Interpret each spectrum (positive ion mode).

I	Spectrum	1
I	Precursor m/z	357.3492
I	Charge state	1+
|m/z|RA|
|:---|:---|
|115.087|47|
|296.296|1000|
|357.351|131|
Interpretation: Ion C21H45N2O2+, likely [M+H]+ of C21H44N2O2; structure open. Confidence 0.85. RT = 8.3 min.
Annotated peaks: m/z 115.087 C5H11N2O+; m/z 296.296 C19H38NO+ loss of C2H7NO; m/z 357.351 precursor
Chance of each structure for C21H44N2O2 [M+H]+: 3-(hexadecanoylamino)-N,N-dimethylpropan-1-amine oxide, CCCCCCCCCCCCCCCC(=O)NCCC[N+](C)(C)[O-]: 0.15; N-[3-(2-hydroxyethylamino)propyl]hexadecanamide, CCCCCCCCCCCCCCCC(=O)NCCCNCCO: 0.07; something else: 0.78

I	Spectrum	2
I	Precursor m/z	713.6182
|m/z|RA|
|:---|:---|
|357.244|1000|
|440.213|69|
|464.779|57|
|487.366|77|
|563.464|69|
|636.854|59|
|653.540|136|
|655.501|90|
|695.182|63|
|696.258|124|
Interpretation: Tentative composition C40H81N4O6+. Another ion of the same compound would help confirm this. Confidence 0.58. RT = 8.1 min.
Annotated peaks: m/z 357.244 C23H33O3+

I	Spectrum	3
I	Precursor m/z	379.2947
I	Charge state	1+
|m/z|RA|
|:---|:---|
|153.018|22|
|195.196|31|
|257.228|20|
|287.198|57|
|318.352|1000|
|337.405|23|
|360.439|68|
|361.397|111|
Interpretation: Ion formula C20H40N2NaO3+; adduct and structure open. Another ion of the same compound would help confirm this. Some main peaks are unassigned, so the spectrum may be mixed. RT = 8.0 min

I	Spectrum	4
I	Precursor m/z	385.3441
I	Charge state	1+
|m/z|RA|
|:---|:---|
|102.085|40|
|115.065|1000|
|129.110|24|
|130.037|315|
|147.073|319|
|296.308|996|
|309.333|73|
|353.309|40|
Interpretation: Ion formula C22H45N2O3+; adduct and structure open. This scan alone may not settle the call. Some main peaks are unassigned, so the spectrum may be mixed. RT = 9.7 min

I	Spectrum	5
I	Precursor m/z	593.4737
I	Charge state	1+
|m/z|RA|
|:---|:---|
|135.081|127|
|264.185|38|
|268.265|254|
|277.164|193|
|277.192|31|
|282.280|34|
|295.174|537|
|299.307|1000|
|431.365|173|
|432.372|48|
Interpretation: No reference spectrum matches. Candidate ion formulas, none certain: C35H65N2O3S+, score 0.22. Small ions: 135.081 C9H11O+. RT = 11.0 min

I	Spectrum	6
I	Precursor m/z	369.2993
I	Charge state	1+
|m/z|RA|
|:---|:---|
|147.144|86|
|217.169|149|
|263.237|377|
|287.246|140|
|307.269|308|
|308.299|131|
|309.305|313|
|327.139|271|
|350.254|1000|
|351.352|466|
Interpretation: Ion formula C20H42NaO4+; adduct and structure open. Another ion of the same compound would help confirm this. Some main peaks are unassigned, so the spectrum may be mixed. RT = 9.8 min

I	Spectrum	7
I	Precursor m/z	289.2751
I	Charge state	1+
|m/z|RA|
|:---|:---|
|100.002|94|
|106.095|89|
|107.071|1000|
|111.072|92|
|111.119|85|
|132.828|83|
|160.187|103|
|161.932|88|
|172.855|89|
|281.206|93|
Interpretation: Tentative composition C17H37O3+. This scan alone may not settle the call. Confidence 0.90. RT = 9.1 min.
Annotated peaks: m/z 107.071 C4H11O3+ loss of C13H26
Chance of each structure for C17H36O3 [M+H]+: 2-[2-(11-methyldodecoxy)ethoxy]ethanol, CC(C)CCCCCCCCCCOCCOCCO: 0.14; 2-(2-tridecoxyethoxy)ethanol, CCCCCCCCCCCCCOCCOCCO: 0.08; 2-(2-tridecan-5-yloxyethoxy)ethanol, CCCCCCCCC(CCCC)OCCOCCO: 0.04; 2-(2-tridecan-6-yloxyethoxy)ethanol, CCCCCCCC(CCCCC)OCCOCCO: 0.03; 2-(2-tridecan-3-yloxyethoxy)ethanol, CCCCCCCCCCC(CC)OCCOCCO: 0.03; something else: 0.68

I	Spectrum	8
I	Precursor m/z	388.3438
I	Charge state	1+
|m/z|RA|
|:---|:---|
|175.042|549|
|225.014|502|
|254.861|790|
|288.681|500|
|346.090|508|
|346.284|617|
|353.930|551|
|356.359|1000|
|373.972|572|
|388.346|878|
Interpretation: Ion formula C22H46NO4+; adduct and structure open. This scan alone may not settle the call. RT = 11.3 min

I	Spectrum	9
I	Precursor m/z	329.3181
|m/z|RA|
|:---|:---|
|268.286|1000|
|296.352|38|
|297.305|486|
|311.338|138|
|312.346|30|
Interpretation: Tentative composition C19H41N2O2+. This scan alone may not settle the call. RT = 9.0 min

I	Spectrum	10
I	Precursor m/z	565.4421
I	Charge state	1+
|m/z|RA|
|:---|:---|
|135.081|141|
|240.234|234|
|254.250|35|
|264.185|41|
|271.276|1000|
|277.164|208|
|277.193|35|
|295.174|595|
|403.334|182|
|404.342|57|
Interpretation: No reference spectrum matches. Candidate ion formulas, none certain: C33H61N2O3S+, score 0.17. Small ions: 135.081 C9H11O+. RT = 9.2 min

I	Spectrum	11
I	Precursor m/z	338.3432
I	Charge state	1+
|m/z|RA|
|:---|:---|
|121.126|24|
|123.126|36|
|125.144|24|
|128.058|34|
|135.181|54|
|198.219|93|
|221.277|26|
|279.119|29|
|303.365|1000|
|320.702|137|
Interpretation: Ion formula C22H44NO+; adduct and structure open. This scan alone may not settle the call. Some main peaks are unassigned, so the spectrum may be mixed. RT = 15.6 min

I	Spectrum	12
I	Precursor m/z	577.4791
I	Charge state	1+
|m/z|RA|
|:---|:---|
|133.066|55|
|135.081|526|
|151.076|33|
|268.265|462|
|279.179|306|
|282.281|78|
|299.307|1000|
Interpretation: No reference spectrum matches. Candidate ion formulas, none certain: C35H65N2O2S+, score 0.82; C31H65N2O7+, score 0.12. Top candidate: [M+H]+ of C35H64N2O2S. Under C35H65N2O2S+: fragment formulas: 299.307 C18H39N2O+, 282.281 C18H36NO+, 279.179 C17H27OS+, 268.265 C17H34NO+, 135.081 C9H11O+, 133.066 C9H9O+. RT = 14.4 min

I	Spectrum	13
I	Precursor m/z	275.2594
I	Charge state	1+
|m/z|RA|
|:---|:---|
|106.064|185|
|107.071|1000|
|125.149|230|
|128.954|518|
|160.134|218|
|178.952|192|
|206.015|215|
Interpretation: Tentative composition C16H35O3+. This scan alone may not settle the call. RT = 8.3 min

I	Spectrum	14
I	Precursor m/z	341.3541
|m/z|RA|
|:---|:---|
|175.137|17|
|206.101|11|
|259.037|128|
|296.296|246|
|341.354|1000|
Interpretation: [M+H]+ of C21H44N2O; a weak lead is N-[3-(dimethylamino)propyl]hexadecanamide, CCCCCCCCCCCCCCCC(=O)NCCCN(C)C or something close to it. Likely class: Fatty Acyls. Confidence 0.52. RT = 9.1 min.
Annotated peaks: m/z 296.296 C19H38NO+ loss of C2H7N; m/z 341.354 precursor
Chance of each structure for C21H44N2O [M+H]+: N-[3-(dimethylamino)propyl]hexadecanamide, CCCCCCCCCCCCCCCC(=O)NCCCN(C)C: 0.52; something else: 0.48

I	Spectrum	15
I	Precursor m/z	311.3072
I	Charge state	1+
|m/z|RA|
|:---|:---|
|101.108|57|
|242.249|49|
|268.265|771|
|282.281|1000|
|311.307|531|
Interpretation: Ion C19H39N2O+, likely [M+H]+ of C19H38N2O; structure open. Confidence 0.85. RT = 8.7 min.
Annotated peaks: m/z 101.108 C5H13N2+; m/z 242.249 C15H32NO+ loss of C4H7N; m/z 268.265 C17H34NO+ loss of C2H5N; m/z 282.281 C18H36NO+ loss of CH3N; m/z 311.307 precursor

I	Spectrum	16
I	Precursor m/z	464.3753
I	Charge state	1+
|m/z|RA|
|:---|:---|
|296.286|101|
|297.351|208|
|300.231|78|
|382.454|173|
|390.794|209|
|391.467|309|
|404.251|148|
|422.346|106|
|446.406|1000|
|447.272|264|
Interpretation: Tentative composition C28H50NO4+. Some main peaks are unassigned, so the spectrum may be mixed. RT = 12.0 min

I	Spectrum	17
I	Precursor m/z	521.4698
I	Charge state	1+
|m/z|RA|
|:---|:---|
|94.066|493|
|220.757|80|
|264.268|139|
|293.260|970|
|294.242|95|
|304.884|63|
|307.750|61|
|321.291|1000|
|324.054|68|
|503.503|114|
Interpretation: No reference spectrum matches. Candidate ion formulas, none certain: C32H61N2O3+, score 0.31. Small ions: 94.066 C6H8N+. RT = 14.6 min

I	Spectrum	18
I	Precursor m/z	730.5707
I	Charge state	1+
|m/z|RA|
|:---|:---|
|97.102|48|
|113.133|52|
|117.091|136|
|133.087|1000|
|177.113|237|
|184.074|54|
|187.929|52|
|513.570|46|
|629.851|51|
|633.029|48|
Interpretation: [M+NH4]+ of C37H76O12; a weak lead is CCCCCCCCCCCCCCCOCCOCCOCCOCCOCCOCCOCCOCCOCCOCCOCCO or something close to it. Likely class: Organooxygen compounds. Confidence 0.52. RT = 9.2 min.
Annotated peaks: m/z 97.102 C7H13+; m/z 113.133 C8H17+; m/z 117.091 C6H13O2+; m/z 133.087 C6H13O3+; m/z 177.113 C8H17O4+
Chance of each structure for C37H76O12 [M+NH4]+: CCCCCCCCCCCCCCCOCCOCCOCCOCCOCCOCCOCCOCCOCCOCCOCCO: 0.50; something else: 0.50

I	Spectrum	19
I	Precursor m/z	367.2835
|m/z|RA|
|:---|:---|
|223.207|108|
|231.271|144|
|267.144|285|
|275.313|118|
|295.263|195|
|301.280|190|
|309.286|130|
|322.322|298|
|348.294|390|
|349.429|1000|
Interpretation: Ion formula C20H40NaO4+; adduct and structure open. Another ion of the same compound would help confirm this. Some main peaks are unassigned, so the spectrum may be mixed. RT = 10.5 min

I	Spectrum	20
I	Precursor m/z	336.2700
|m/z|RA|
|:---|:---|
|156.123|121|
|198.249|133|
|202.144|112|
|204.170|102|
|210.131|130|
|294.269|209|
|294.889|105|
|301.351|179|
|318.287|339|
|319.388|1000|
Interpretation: Tentative composition C24H34N+. This scan alone may not settle the call. Some main peaks are unassigned, so the spectrum may be mixed. RT = 13.3 min

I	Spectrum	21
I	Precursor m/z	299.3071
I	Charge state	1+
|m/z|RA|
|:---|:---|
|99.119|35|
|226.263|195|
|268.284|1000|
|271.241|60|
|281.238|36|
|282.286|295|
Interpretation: Tentative composition C18H39N2O+. Some main peaks are unassigned, so the spectrum may be mixed. RT = 8.4 min

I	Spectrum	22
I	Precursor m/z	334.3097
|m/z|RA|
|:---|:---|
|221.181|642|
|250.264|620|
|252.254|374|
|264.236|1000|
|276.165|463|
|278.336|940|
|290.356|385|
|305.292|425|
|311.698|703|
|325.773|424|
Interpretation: Tentative composition C20H41NNaO+. Another ion of the same compound would help confirm this. Some main peaks are unassigned, so the spectrum may be mixed. RT = 13.6 min

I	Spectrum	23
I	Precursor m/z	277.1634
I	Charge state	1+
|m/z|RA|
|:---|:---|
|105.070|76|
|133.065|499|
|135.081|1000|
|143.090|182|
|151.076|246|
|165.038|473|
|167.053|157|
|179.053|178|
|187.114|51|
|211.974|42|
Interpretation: Tentative composition C17H25OS+. Another ion of the same compound would help confirm this. Confidence 0.76. RT = 11.5 min.
Annotated peaks: m/z 105.070 C8H9+ loss of C9H16OS; m/z 133.065 C9H9O+ loss of C8H16S; m/z 135.081 C9H11O+ loss of C8H14S; m/z 143.090 C8H15S+ loss of C9H10O; m/z 165.038 C9H9OS+ loss of C8H16; m/z 167.053 C9H11OS+ loss of C8H14; m/z 179.053 C10H11OS+ loss of C7H14; m/z 187.114 C13H15O+ loss of C4H10S

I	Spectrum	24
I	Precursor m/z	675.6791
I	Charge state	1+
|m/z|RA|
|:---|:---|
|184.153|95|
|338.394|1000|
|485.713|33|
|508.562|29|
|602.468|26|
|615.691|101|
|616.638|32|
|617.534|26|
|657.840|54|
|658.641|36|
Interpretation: Tentative composition C44H87N2O2+. Another ion of the same compound would help confirm this. RT = 12.7 min

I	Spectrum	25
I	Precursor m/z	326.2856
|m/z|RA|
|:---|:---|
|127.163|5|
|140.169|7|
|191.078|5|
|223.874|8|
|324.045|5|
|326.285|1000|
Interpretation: Tentative composition C23H36N+. This scan alone may not settle the call. RT = 13.3 min

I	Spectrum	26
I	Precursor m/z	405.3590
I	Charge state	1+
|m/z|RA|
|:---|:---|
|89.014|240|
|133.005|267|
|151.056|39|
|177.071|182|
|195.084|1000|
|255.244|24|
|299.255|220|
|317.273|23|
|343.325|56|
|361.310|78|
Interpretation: Ion formula C23H49O5+; adduct and structure open. This scan alone may not settle the call. Some main peaks are unassigned, so the spectrum may be mixed. RT = 10.4 min

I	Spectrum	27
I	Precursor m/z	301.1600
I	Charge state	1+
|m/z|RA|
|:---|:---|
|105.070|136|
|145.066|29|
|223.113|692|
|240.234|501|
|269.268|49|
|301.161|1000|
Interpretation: Tentative composition C22H21O+. Confidence 0.60. RT = 8.6 min.
Annotated peaks: m/z 105.070 C8H9+ loss of C14H12O; m/z 145.066 C10H9O+ loss of C12H12; m/z 223.113 C16H15O+ loss of C6H6; m/z 301.161 precursor

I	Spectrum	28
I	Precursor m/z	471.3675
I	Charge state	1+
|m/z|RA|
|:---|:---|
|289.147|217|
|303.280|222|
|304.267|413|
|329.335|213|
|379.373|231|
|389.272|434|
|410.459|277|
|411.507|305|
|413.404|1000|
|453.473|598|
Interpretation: Ion formula C25H52NaO6+; adduct and structure open. Another ion of the same compound would help confirm this. RT = 10.2 min

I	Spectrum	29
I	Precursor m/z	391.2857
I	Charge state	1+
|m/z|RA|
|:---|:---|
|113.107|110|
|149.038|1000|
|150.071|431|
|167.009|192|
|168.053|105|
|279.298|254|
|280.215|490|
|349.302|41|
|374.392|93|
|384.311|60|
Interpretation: Ion formula C24H39O4+; adduct and structure open. This scan alone may not settle the call. Some main peaks are unassigned, so the spectrum may be mixed. RT = 12.5 min

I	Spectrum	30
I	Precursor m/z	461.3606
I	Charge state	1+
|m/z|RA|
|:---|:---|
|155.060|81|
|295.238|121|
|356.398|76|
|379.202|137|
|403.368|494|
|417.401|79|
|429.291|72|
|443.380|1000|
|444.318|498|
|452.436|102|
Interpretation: Tentative composition C24H49N2O6+. Another ion of the same compound would help confirm this. Some main peaks are unassigned, so the spectrum may be mixed. RT = 8.2 min

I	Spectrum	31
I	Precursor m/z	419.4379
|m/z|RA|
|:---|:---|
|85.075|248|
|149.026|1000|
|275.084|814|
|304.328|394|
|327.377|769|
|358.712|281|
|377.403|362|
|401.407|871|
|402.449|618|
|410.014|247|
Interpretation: Tentative composition C28H55N2+. RT = 12.7 min

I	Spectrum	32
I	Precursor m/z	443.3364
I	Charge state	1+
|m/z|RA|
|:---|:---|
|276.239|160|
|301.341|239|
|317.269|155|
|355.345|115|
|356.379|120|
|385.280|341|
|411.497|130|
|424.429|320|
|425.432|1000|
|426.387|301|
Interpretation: Ion formula C23H48NaO6+; adduct and structure open. Another ion of the same compound would help confirm this. Some main peaks are unassigned, so the spectrum may be mixed. RT = 8.4 min

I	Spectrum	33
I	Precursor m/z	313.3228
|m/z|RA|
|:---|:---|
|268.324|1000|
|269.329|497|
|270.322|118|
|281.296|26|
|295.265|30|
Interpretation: Ion formula C19H41N2O+; adduct and structure open. This scan alone may not settle the call. Some main peaks are unassigned, so the spectrum may be mixed. RT = 8.8 min

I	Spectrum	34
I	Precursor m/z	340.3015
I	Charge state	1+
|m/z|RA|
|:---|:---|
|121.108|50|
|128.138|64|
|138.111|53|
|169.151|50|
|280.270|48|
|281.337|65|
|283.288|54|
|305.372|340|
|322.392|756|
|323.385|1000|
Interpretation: Tentative composition C24H38N+. This scan alone may not settle the call. Some main peaks are unassigned, so the spectrum may be mixed. RT = 14.2 min

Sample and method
Source: Homo sapiens
Mass spectrometer: LTQ Orbitrap Velos
Time: 48 h
Material: cells
Strain: HEK293T
Data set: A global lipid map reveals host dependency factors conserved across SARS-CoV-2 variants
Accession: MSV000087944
